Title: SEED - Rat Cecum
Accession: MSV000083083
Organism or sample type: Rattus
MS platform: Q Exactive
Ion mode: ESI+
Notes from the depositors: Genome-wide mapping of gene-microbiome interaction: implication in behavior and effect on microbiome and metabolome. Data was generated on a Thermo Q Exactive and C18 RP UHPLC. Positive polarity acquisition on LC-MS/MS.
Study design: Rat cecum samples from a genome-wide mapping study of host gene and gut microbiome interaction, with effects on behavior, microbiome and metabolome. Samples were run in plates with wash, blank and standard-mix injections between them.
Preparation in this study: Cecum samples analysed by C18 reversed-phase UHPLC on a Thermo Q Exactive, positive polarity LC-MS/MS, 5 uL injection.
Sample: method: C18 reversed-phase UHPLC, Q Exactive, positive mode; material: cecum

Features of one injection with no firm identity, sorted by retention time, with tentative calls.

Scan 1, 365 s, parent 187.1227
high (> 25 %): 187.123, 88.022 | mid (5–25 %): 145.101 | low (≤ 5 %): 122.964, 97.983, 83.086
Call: Composition C12H15N2+; not identified further. This scan alone may not settle the call.

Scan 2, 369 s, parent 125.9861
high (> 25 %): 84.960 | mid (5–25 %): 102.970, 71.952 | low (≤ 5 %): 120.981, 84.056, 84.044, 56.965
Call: Reads as calcium adduct ion (CaC3H4NO2+).

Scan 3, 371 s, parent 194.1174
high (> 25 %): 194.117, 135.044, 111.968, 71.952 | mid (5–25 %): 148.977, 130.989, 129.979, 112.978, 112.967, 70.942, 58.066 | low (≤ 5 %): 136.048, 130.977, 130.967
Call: Likely formula C11H16NO2 ([M]+, ion C11H16NO2+).
